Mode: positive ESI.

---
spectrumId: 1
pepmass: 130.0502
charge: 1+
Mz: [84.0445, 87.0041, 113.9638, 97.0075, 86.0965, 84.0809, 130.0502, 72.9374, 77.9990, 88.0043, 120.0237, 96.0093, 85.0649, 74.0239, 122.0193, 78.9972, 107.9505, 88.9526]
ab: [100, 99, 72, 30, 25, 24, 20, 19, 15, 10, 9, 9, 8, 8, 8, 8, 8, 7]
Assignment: Likely formula C5H7NO3 ([M+H]+, ion C5H8NO3+). Much of the strong signal is not assigned to this ion. It comes off at 130 s.

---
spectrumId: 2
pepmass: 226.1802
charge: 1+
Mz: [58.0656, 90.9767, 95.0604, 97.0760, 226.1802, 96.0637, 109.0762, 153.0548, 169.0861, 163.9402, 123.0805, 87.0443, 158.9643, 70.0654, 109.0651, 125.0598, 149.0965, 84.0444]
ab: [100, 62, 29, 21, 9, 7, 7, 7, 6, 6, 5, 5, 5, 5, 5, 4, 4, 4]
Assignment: Ion formula probably C13H24NO2+. This ion alone may not settle the call. Much of the strong signal is not assigned to this ion. It comes off at 130 s.

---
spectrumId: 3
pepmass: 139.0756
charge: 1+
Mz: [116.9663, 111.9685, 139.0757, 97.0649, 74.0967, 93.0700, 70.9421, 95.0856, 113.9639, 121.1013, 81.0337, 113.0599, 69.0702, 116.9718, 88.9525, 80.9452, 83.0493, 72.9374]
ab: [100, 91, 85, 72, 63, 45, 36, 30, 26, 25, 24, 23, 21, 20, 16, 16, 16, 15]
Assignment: Composition C8H11O2+; not identified further. A better scan would help confirm this. It comes off at 132 s.

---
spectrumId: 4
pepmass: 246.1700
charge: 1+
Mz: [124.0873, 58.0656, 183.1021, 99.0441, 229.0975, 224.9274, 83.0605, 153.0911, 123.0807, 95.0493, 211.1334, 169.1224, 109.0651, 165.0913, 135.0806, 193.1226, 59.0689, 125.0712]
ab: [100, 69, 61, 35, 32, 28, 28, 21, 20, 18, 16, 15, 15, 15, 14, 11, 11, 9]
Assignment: Ion formula probably C12H24NO4+. It comes off at 132 s.
Fragment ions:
  58.0656 = C3H8N+ (C9H16O4 lost)
  95.0493 = C6H7O+ (C6H17NO3 lost)
  99.0441 = C5H7O2+ (C7H17NO2 lost)
  109.0651 = C7H9O+ (C5H15NO3 lost)
  123.0807 = C8H11O+ (C4H13NO3 lost)
  135.0806 = C9H11O+ (C3H13NO3 lost)
  153.0911 = C9H13O2+ (C3H11NO2 lost)
  165.0913 = C10H13O2+ (C2H11NO2 lost)
  169.1224 = C10H17O2+ (C2H7NO2 lost)
  183.1021 = C10H15O3+ (C2H9NO lost)
  193.1226 = C12H17O2+ (2 H2O + NH3 lost)
  211.1334 = C12H19O3+ (H2O + NH3 lost)

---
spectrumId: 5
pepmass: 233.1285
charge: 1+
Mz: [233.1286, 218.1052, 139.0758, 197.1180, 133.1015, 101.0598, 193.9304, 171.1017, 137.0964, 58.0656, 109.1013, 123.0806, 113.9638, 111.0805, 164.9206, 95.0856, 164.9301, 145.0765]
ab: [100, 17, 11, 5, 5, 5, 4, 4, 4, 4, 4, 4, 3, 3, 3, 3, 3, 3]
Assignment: Ion formula probably C13H17N2O2+. It comes off at 133 s.
Fragment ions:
  58.0656 = C3H8N+ (C10H9NO2 lost)
  95.0856 = C7H11+ (C6H6N2O2 lost)
  101.0598 = C5H9O2+ (C8H8N2 lost)
  109.1013 = C8H13+ (C5H4N2O2 lost)
  111.0805 = C7H11O+ (C6H6N2O lost)
  123.0806 = C8H11O+ (C5H6N2O lost)
  133.1015 = C10H13+ (C3H4N2O2 lost)
  137.0964 = C9H13O+ (C4H4N2O lost)
  139.0758 = C8H11O2+ (C5H6N2 lost)
  145.0765 = C9H9N2+ (C4H8O2 lost)
  218.1052 = C12H14N2O2+•
  233.1286 = C13H17N2O2+ precursor

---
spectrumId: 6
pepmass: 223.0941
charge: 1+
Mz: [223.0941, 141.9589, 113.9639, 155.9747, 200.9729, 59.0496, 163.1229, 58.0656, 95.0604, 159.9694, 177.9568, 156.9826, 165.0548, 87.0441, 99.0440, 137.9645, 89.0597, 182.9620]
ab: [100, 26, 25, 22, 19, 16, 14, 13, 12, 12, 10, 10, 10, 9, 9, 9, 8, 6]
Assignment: Composition C10H16NaO4+; not identified further. This ion alone may not settle the call. Much of the strong signal is not assigned to this ion. It comes off at 133 s.

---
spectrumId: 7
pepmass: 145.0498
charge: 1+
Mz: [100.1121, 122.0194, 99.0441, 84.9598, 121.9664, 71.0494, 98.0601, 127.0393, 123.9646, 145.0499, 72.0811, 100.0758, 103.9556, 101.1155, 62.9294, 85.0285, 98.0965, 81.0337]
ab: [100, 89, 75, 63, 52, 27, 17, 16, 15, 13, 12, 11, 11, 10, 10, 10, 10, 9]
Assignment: Composition C6H9O4+; not identified further. Much of the strong signal is not assigned to this ion. It comes off at 134 s.

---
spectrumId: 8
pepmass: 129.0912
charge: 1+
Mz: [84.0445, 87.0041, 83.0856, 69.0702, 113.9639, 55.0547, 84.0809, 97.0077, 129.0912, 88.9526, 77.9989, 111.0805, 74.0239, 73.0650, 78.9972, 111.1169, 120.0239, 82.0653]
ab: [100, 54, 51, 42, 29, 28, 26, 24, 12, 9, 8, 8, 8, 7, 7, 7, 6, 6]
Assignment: Neutral losses: CH2O2 to 83.0856, C2H4O2 to 69.0702. Fragments with one fitting formula: 111.0805 C7H11O+, 84.0809 C5H10N+, 84.0445 C4H6NO+, 83.0856 C6H11+, 82.0653 C5H8N+, 73.0650 C4H9O+, 69.0702 C5H9+, 55.0547 C4H7+. It comes off at 134 s.

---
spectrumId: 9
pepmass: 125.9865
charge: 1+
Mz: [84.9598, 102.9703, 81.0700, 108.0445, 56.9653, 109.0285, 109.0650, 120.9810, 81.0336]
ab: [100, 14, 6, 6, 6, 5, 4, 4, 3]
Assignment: Likely calcium adduct ion: CaC3H4NO2+. It comes off at 135 s.

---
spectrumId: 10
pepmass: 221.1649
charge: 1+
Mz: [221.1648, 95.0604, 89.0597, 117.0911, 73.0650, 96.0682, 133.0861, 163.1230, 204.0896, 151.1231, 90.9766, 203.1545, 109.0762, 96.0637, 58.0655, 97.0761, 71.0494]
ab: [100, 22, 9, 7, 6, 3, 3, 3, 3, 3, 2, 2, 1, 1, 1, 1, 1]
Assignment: Ion formula probably C13H21N2O+. It comes off at 136 s.
Fragment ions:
  73.0650 = C4H9O+ (C9H12N2 lost)
  95.0604 = C5H7N2+ (C8H14O lost)
  109.0762 = C6H9N2+ (C7H12O lost)
  151.1231 = C9H15N2+ (C4H6O lost)
  163.1230 = C10H15N2+ (C3H6O lost)
  203.1545 = C13H19N2+ (H2O lost)
  221.1648 = C13H21N2O+ precursor

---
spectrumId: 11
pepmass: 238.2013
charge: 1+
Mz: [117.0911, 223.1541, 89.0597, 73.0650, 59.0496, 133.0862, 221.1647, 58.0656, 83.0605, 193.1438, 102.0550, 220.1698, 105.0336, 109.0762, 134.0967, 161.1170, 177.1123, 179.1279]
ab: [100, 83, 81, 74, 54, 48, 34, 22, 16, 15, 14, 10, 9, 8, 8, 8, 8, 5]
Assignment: Ion formula probably C11H28NO4+. It comes off at 137 s.
Fragment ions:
  59.0496 = C3H7O+ (C8H21NO3 lost)
  73.0650 = C4H9O+ (C7H19NO3 lost)
  89.0597 = C4H9O2+ (C7H19NO2 lost)
  117.0911 = C6H13O2+ (C5H15NO2 lost)
  161.1170 = C8H17O3+ (C3H11NO lost)
  179.1279 = C8H19O4+ (C3H9N lost)
  193.1438 = C9H21O4+ (C2H7N lost)

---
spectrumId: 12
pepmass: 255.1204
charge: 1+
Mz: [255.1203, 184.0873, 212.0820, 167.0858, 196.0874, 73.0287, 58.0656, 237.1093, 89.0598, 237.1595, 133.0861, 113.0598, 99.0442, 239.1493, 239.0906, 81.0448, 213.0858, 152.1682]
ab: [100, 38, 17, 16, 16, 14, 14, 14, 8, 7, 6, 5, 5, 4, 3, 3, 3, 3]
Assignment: Neutral losses: H2O to 237.1093. Fragments with one fitting formula: 133.0861 C6H13O3+, 113.0598 C6H9O2+, 99.0442 C5H7O2+, 89.0598 C4H9O2+, 81.0448 C4H5N2+, 73.0287 C3H5O2+, 58.0656 C3H8N+. It comes off at 137 s.

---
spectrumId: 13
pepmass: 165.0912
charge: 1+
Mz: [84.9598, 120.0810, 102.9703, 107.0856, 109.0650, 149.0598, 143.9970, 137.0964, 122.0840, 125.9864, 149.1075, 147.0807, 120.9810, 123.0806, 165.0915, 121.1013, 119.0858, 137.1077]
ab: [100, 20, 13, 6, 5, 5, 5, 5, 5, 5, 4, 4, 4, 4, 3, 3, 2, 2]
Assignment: Fragments with one fitting formula: 120.0810 C8H10N+, 109.0650 C7H9O+, 107.0856 C8H11+. It comes off at 137 s.

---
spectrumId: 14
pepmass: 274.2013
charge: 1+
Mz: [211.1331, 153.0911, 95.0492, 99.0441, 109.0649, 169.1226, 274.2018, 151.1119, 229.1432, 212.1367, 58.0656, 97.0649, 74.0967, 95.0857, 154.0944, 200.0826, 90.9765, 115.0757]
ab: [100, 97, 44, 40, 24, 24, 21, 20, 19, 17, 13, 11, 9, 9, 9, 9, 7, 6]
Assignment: Likely formula C14H24O4 ([M+NH4]+, ion C14H28NO4+). It comes off at 138 s.
Fragment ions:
  95.0492 = C6H7O+ (C8H21NO3 lost)
  95.0857 = C7H11+ (C7H17NO4 lost)
  97.0649 = C6H9O+ (C8H19NO3 lost)
  99.0441 = C5H7O2+ (C9H21NO2 lost)
  109.0649 = C7H9O+ (C7H19NO3 lost)
  115.0757 = C6H11O2+ (C8H17NO2 lost)
  169.1226 = C10H17O2+ (C4H11NO2 lost)
  211.1331 = C12H19O3+ (C2H9NO lost)
  229.1432 = C12H21O4+ (C2H7N lost)
  274.2018 = C14H28NO4+ precursor

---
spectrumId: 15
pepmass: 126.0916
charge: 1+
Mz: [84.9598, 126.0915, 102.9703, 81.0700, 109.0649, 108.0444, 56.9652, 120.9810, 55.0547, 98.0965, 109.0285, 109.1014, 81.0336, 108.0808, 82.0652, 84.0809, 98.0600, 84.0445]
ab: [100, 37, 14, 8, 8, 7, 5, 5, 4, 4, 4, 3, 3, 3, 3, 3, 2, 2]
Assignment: Composition C7H12NO+; not identified further. Much of the strong signal is not assigned to this ion. It comes off at 139 s.

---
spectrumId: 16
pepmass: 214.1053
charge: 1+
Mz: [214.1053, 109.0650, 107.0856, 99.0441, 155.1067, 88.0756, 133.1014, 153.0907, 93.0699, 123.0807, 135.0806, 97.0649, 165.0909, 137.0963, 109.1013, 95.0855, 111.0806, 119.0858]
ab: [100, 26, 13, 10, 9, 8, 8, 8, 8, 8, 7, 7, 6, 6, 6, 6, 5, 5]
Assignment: Ion formula probably C8H17NNaO4+. This ion alone may not settle the call. It comes off at 140 s.
Fragment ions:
  88.0756 = C4H10NO+ (C4H7NaO3 lost)
  93.0699 = C7H9+ (CH8NNaO4 lost)
  95.0855 = C7H11+ (CH6NNaO4 lost)
  97.0649 = C6H9O+ (C2H8NNaO3 lost)
  99.0441 = C5H7O2+ (C3H10NNaO2 lost)
  107.0856 = C8H11+ (H6NNaO4 lost)
  109.0650 = C7H9O+ (CH8NNaO3 lost)
  109.1013 = C8H13+ (H4NNaO4 lost)
  111.0806 = C7H11O+ (CH6NNaO3 lost)
  123.0807 = C8H11O+ (H6NNaO3 lost)
  214.1053 = C8H17NNaO4+ precursor

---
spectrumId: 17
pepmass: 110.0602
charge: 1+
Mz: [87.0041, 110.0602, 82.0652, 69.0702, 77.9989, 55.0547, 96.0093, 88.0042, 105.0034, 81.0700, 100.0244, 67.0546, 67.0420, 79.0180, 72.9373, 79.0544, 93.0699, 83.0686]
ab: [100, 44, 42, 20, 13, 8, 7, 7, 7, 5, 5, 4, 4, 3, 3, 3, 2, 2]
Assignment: Likely formula C6H7NO ([M+H]+, ion C6H8NO+). Much of the strong signal is not assigned to this ion. It comes off at 140 s.

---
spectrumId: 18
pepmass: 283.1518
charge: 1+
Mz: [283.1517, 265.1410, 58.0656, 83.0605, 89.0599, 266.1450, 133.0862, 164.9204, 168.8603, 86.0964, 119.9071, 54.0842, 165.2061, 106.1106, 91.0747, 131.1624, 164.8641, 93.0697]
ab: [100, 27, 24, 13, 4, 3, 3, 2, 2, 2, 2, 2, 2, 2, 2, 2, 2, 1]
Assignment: Ion formula probably C13H24NaO5+. A better scan would help confirm this. It comes off at 140 s.

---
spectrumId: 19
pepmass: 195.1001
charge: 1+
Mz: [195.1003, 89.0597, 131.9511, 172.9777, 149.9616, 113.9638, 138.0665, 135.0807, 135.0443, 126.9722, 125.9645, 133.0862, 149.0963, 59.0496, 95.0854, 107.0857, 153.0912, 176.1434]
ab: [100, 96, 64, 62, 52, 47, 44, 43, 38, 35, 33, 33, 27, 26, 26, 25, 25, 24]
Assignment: Fragments with one fitting formula: 149.0963 C10H13O+, 138.0665 C6H8N3O+, 135.0807 C9H11O+, 133.0862 C6H13O3+, 107.0857 C8H11+, 95.0854 C7H11+, 89.0597 C4H9O2+, 59.0496 C3H7O+. It comes off at 141 s.

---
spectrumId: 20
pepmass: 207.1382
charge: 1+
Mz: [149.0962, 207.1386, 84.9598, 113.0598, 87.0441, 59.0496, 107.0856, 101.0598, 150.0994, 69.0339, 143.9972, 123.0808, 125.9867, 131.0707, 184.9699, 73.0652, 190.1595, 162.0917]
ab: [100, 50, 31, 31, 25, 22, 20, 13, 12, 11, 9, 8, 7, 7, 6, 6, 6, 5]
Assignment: Likely formula C13H18O2 ([M+H]+, ion C13H19O2+). A better scan would help confirm this. It comes off at 143 s.
Fragment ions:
  59.0496 = C3H7O+ (C10H12O lost)
  69.0339 = C4H5O+ (C9H14O lost)
  73.0652 = C4H9O+ (C9H10O lost)
  87.0441 = C4H7O2+ (C9H12 lost)
  101.0598 = C5H9O2+ (C8H10 lost)
  107.0856 = C8H11+ (C5H8O2 lost)
  113.0598 = C6H9O2+ (C7H10 lost)
  123.0808 = C8H11O+ (C5H8O lost)
  149.0962 = C10H13O+ (C3H6O lost)
  207.1386 = C13H19O2+ precursor

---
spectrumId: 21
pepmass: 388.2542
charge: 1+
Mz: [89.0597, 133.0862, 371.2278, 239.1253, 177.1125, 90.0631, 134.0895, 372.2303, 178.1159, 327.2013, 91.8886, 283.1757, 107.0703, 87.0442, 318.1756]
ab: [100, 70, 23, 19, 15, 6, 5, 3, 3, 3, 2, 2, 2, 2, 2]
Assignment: Likely Octaethylene glycol, OCCOCCOCCOCCOCCOCCOCCOCCO (C16H34O9, [M+NH4]+). Class: Organooxygen compounds. It comes off at 144 s.
Fragment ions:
  89.0597 = C4H9O2+
  133.0862 = C6H13O3+
  177.1125 = C8H17O4+
  371.2278 = C16H35O9+ (NH3 lost)
Ranked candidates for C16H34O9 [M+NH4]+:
  Octaethylene glycol, OCCOCCOCCOCCOCCOCCOCCOCCO (88%)
  not listed (12%)

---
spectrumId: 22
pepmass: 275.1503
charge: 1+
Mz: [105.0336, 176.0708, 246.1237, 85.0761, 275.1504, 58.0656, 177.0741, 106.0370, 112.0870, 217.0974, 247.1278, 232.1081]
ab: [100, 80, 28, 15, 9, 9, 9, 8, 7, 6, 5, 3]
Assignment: Formula candidates: C14H19N4O2+ (score 0.86, explains 84%). If right, neutral C14H18N4O2, [M+H]+. Under C14H19N4O2+: main product ions: 246.1237 C13H16N3O2+, 217.0974 C12H13N2O2+, 176.0708 C10H10NO2+, 112.0870 C5H10N3+, 105.0336 C7H5O+, 85.0761 C4H9N2+, 58.0656 C3H8N+. It comes off at 144 s.

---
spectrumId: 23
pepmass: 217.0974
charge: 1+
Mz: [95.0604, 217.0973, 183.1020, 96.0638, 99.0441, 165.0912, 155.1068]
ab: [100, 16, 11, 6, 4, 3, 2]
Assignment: Ion formula probably C12H13N2O2+. It comes off at 144 s.
Fragment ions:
  95.0604 = C5H7N2+ (C7H6O2 lost)
  217.0973 = C12H13N2O2+ precursor

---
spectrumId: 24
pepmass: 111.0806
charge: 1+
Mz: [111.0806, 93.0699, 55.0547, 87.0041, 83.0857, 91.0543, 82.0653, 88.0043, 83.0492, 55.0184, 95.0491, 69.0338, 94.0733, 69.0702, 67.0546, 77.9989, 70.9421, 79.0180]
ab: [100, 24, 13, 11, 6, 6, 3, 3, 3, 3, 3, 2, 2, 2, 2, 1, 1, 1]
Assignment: Likely formula C7H10O ([M+H]+, ion C7H11O+). It comes off at 145 s.
Fragment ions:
  55.0184 = C3H3O+ (C4H8 lost)
  55.0547 = C4H7+ (C3H4O lost)
  67.0546 = C5H7+ (C2H4O lost)
  69.0338 = C4H5O+ (C3H6 lost)
  69.0702 = C5H9+ (C2H2O lost)
  83.0492 = C5H7O+ (C2H4 lost)
  83.0857 = C6H11+ (CO lost)
  93.0699 = C7H9+ (H2O lost)
  95.0491 = C6H7O+ (CH4 lost)
  111.0806 = C7H11O+ precursor

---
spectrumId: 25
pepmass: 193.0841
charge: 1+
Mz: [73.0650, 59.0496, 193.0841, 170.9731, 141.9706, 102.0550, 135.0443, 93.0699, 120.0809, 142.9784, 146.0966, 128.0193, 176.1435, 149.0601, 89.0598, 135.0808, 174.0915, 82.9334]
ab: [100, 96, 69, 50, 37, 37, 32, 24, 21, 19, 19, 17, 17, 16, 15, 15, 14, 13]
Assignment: Fragments with one fitting formula: 120.0809 C8H10N+, 93.0699 C7H9+, 89.0598 C4H9O2+, 73.0650 C4H9O+, 59.0496 C3H7O+. It comes off at 146 s.

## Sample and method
This injection: blank injection
